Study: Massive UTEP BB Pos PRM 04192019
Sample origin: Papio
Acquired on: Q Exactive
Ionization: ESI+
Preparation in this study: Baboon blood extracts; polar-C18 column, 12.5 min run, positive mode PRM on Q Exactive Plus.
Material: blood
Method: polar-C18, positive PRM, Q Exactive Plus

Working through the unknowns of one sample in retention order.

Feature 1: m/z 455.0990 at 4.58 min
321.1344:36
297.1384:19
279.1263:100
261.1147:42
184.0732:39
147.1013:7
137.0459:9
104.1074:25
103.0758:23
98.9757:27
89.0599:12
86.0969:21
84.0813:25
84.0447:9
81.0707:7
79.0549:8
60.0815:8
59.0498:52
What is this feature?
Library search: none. Formula: undetermined. Small ions: 104.1074 C5H14NO+, 89.0599 C4H9O2+, 86.0969 C5H12N+, 84.0813 C5H10N+, 84.0447 C4H6NO+, 81.0707 C6H9+, 79.0549 C6H7+, 60.0815 C3H10N+, 59.0498 C3H7O+. Commonly read as 104.1074 (choline), 84.0813 (lysine or pipecolate immonium), though other structures fit.

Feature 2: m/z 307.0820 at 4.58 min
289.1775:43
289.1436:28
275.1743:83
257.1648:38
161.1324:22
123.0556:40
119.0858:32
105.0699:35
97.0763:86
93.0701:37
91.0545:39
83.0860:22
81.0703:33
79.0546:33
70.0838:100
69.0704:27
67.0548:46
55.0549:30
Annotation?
Ion formula probably C16H11N4O3+. The call may need more than this one scan.

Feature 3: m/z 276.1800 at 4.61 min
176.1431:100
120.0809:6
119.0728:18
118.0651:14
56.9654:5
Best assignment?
Ion formula probably C13H26NO5+. This scan alone may not settle the call. Estimated probability 0.81.
Assigned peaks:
  176.1431 C12H18N+ (loss of CH8O5)
  120.0809 C8H10N+ (loss of C5H16O5)
  118.0651 C8H8N+ (loss of C5H18O5)

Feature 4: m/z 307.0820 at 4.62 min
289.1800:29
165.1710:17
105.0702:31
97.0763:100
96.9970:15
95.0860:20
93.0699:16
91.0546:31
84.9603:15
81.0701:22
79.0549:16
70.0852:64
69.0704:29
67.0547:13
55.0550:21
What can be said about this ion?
Ion formula probably C16H11N4O3+. The call may need more than this one scan.

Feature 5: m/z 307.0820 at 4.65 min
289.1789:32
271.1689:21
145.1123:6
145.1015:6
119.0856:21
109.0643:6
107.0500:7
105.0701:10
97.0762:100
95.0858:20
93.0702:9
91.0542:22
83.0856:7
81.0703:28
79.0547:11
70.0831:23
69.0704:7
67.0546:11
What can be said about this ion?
Ion formula probably C16H11N4O3+. The call may need more than this one scan.

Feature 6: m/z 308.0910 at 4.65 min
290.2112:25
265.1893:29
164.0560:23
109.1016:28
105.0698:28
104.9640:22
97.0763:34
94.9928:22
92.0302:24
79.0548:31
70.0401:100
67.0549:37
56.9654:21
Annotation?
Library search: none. Ranked ion formulas (unconfirmed): C10H18N3O6S+ (73% of fragment height). Small ions: 109.1016 C8H13+, 97.0763 C5H9N2+, 79.0548 C6H7+, 67.0549 C5H7+.

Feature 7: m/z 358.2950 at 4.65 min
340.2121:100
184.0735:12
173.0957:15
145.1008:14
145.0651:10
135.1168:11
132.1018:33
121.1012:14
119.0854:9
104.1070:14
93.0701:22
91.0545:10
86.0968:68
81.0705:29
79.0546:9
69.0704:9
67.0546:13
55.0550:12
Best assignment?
Ion formula probably C20H40NO4+. This scan alone may not settle the call. Estimated probability 0.83.
Assigned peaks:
  173.0957 C12H13O+ (loss of C8H27NO3)
  145.1008 C11H13+
  145.0651 C10H9O+
  135.1168 C10H15+
  121.1012 C9H13+
  119.0854 C9H11+
  93.0701 C7H9+
  91.0545 C7H7+
  81.0705 C6H9+
  79.0546 C6H7+
  69.0704 C5H9+
  67.0546 C5H7+
  55.0550 C4H7+

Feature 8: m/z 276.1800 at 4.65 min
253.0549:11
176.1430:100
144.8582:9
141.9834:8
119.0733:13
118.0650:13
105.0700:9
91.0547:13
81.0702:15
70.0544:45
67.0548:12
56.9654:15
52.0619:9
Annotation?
Ion formula probably C13H26NO5+. This scan alone may not settle the call. Estimated probability 0.84.
Assigned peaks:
  176.1430 C12H18N+ (loss of CH8O5)
  118.0650 C8H8N+ (loss of C5H18O5)
  105.0700 C8H9+ (loss of C5H17NO5)
  91.0547 C7H7+ (loss of C6H19NO5)
  81.0702 C6H9+ (loss of C7H17NO5)
  67.0548 C5H7+

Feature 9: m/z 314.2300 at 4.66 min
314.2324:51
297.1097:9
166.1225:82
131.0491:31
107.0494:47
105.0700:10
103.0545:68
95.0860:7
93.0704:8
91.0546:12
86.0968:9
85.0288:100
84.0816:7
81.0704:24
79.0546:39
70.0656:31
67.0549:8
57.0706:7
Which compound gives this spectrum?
Ion formula probably C17H32NO4+. This scan alone may not settle the call. Estimated probability 0.85.
Assigned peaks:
  314.2324 precursor
  166.1225 C10H16NO+ (loss of C7H16O3)
  131.0491 C9H7O+ (loss of C8H25NO3)
  107.0494 C7H7O+
  105.0700 C8H9+
  103.0545 C8H7+
  95.0860 C7H11+
  93.0704 C7H9+
  91.0546 C7H7+
  86.0968 C5H12N+
  85.0288 C4H5O2+
  84.0816 C5H10N+
  81.0704 C6H9+
  79.0546 C6H7+
  70.0656 C4H8N+
  67.0549 C5H7+
  57.0706 C4H9+

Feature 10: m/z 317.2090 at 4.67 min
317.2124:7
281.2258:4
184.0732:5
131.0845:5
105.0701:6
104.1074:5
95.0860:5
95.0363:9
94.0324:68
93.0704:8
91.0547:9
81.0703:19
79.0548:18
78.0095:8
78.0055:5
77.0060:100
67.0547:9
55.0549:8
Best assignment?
The ion is C20H29O3+. This scan alone may not settle the call. Much of the strong signal is not assigned to this ion.

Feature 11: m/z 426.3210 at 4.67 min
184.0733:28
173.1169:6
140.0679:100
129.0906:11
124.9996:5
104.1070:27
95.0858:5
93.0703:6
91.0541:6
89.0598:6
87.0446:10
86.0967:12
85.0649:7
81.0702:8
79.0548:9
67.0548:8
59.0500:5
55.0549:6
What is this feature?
Ion formula probably C24H44NO5+. This scan alone may not settle the call.

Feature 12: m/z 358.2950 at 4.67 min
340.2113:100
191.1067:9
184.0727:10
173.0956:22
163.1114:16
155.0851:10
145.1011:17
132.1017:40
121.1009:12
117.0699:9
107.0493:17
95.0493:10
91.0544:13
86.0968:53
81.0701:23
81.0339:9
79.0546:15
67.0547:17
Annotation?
Ion formula probably C20H40NO4+. This scan alone may not settle the call. Estimated probability 0.85.
Assigned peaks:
  191.1067 C12H15O2+ (loss of C8H25NO2)
  173.0956 C12H13O+ (loss of C8H27NO3)
  163.1114 C11H15O+ (loss of C9H25NO3)
  155.0851 C12H11+
  145.1011 C11H13+
  132.1017 C6H14NO2+
  121.1009 C9H13+
  117.0699 C9H9+
  107.0493 C7H7O+
  95.0493 C6H7O+
  91.0544 C7H7+
  86.0968 C5H12N+
  81.0701 C6H9+
  81.0339 C5H5O+
  79.0546 C6H7+
  67.0547 C5H7+

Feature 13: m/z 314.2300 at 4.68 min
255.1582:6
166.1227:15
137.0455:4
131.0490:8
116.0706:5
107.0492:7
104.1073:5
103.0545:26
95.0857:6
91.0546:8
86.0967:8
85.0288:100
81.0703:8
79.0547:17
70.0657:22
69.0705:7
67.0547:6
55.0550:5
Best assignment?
Ion formula probably C17H32NO4+. This scan alone may not settle the call. Estimated probability 0.85.
Assigned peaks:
  255.1582 C14H23O4+ (loss of C3H9N)
  166.1227 C10H16NO+ (loss of C7H16O3)
  131.0490 C9H7O+ (loss of C8H25NO3)
  116.0706 C5H10NO2+ (loss of C12H22O2)
  107.0492 C7H7O+
  104.1073 C5H14NO+
  103.0545 C8H7+
  95.0857 C7H11+
  91.0546 C7H7+
  86.0967 C5H12N+
  85.0288 C4H5O2+
  81.0703 C6H9+
  79.0547 C6H7+
  70.0657 C4H8N+
  69.0705 C5H9+
  67.0547 C5H7+
  55.0550 C4H7+

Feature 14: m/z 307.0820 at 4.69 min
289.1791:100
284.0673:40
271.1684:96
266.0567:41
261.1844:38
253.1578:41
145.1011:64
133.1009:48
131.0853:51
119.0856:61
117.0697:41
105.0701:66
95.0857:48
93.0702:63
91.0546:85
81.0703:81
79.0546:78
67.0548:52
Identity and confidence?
Ion formula probably C15H15O7+. The call may need more than this one scan. Estimated probability 0.53.
Assigned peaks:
  145.1011 C11H13+ (loss of C4H2O7)
  131.0853 C10H11+ (loss of C5H4O7)
  119.0856 C9H11+ (loss of C6H4O7)
  117.0697 C9H9+ (loss of C6H6O7)
  105.0701 C8H9+
  95.0857 C7H11+
  93.0702 C7H9+
  91.0546 C7H7+
  81.0703 C6H9+
  79.0546 C6H7+
  67.0548 C5H7+

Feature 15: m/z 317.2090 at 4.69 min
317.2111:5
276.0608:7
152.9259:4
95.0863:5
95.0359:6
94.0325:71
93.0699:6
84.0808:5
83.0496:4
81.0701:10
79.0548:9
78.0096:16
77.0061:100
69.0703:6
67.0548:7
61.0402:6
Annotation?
The ion is C20H29O3+. This scan alone may not settle the call. Much of the strong signal is not assigned to this ion.

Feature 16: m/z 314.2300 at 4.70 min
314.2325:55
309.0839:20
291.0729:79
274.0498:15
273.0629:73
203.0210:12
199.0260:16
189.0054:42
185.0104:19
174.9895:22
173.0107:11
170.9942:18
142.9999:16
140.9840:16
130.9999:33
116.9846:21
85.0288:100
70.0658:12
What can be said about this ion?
Ion formula probably C17H32NO4+. Much of the strong signal is not assigned to this ion.

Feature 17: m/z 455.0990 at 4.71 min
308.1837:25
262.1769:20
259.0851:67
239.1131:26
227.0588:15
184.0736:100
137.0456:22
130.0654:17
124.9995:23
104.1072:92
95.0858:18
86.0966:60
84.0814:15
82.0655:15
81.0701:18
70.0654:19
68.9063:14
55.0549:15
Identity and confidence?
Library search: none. Formula: undetermined. Small ions: 130.0654 C9H8N+, 104.1072 C5H14NO+, 95.0858 C7H11+, 86.0966 C5H12N+, 84.0814 C5H10N+, 82.0655 C5H8N+, 81.0701 C6H9+, 70.0654 C4H8N+, 55.0549 C4H7+. Commonly read as 130.0654 (indole methylene), 104.1072 (choline), 70.0654 (proline immonium), though other structures fit.

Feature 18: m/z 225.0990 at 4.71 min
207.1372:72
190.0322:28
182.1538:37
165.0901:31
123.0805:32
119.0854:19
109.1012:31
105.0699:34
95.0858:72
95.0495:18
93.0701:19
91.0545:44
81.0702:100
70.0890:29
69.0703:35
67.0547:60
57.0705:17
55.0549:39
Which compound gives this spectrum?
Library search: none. Formula: undetermined. Small ions: 95.0858 C7H11+, 93.0701 C7H9+, 91.0545 C7H7+, 81.0702 C6H9+, 69.0703 C5H9+, 67.0547 C5H7+, 57.0705 C4H9+, 55.0549 C4H7+. Commonly read as 91.0545 (benzyl or tropylium), though other structures fit.

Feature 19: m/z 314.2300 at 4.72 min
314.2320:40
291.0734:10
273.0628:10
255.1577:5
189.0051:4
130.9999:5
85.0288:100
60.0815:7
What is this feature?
Ion formula probably C17H32NO4+. Estimated probability 0.78.
Assigned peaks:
  314.2320 precursor
  255.1577 C14H23O4+ (loss of C3H9N)
  85.0288 C4H5O2+
  60.0815 C3H10N+

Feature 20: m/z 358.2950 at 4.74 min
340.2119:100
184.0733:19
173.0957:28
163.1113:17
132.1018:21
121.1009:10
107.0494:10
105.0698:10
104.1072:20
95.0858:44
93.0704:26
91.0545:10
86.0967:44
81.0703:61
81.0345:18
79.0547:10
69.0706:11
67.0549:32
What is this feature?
Ion formula probably C20H40NO4+. This scan alone may not settle the call. Estimated probability 0.89.
Assigned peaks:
  173.0957 C12H13O+ (loss of C8H27NO3)
  163.1113 C11H15O+ (loss of C9H25NO3)
  121.1009 C9H13+
  107.0494 C7H7O+
  105.0698 C8H9+
  95.0858 C7H11+
  93.0704 C7H9+
  91.0545 C7H7+
  81.0703 C6H9+
  81.0345 C5H5O+
  79.0547 C6H7+
  69.0706 C5H9+
  67.0549 C5H7+

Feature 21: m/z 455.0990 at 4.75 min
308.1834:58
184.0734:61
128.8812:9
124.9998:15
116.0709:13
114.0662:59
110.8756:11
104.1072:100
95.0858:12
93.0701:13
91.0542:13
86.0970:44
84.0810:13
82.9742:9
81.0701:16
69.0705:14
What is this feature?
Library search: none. Formula: undetermined. Small ions: 116.0709 C5H10NO2+, 104.1072 C5H14NO+, 95.0858 C7H11+, 93.0701 C7H9+, 86.0970 C5H12N+, 84.0810 C5H10N+, 81.0701 C6H9+, 69.0705 C5H9+. Commonly read as 104.1072 (choline), though other structures fit.

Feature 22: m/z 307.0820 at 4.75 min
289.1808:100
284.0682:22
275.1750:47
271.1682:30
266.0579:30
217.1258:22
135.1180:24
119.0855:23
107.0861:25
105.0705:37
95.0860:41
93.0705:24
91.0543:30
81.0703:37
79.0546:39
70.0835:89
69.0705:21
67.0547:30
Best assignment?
Ion formula probably C16H11N4O3+. The call may need more than this one scan.

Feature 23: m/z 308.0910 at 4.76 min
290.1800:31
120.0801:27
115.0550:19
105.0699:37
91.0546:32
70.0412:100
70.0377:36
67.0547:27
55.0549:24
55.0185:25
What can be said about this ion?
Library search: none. Formula: undetermined. Small ions: 115.0550 C9H7+, 105.0699 C8H9+, 91.0546 C7H7+, 67.0547 C5H7+, 55.0549 C4H7+, 55.0185 C3H3O+. Commonly read as 91.0546 (benzyl or tropylium), though other structures fit.

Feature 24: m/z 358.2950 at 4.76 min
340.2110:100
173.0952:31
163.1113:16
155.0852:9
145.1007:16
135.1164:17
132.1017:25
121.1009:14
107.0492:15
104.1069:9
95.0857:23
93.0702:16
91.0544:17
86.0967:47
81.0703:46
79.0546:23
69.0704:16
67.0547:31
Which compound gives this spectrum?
The ion is C20H40NO4+. This scan alone may not settle the call. Estimated probability 0.91.
Assigned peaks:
  173.0952 C12H13O+ (loss of C8H27NO3)
  163.1113 C11H15O+ (loss of C9H25NO3)
  155.0852 C12H11+
  145.1007 C11H13+
  135.1164 C10H15+
  132.1017 C6H14NO2+
  121.1009 C9H13+
  107.0492 C7H7O+
  104.1069 C5H14NO+
  95.0857 C7H11+
  93.0702 C7H9+
  91.0544 C7H7+
  86.0967 C5H12N+
  81.0703 C6H9+
  79.0546 C6H7+
  69.0704 C5H9+
  67.0547 C5H7+

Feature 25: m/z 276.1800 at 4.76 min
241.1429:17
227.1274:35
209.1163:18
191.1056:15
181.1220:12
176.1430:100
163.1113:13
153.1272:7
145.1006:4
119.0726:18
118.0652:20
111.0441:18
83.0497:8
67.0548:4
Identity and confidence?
Ion formula probably C13H26NO5+. This scan alone may not settle the call. Estimated probability 0.86.
Assigned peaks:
  241.1429 C13H21O4+ (loss of H2O + NH3)
  227.1274 C12H19O4+ (loss of CH7NO)
  209.1163 C12H17O3+ (loss of CH9NO2)
  191.1056 C12H15O2+ (loss of CH11NO3)
  181.1220 C11H17O2+ (loss of C2H9NO3)
  176.1430 C12H18N+ (loss of CH8O5)
  163.1113 C11H15O+ (loss of C2H11NO4)
  153.1272 C10H17O+ (loss of C3H9NO4)
  145.1006 C11H13+ (loss of C2H13NO5)
  118.0652 C8H8N+ (loss of C5H18O5)
  111.0441 C6H7O2+ (loss of C7H19NO3)
  83.0497 C5H7O+ (loss of C8H19NO4)
  67.0548 C5H7+
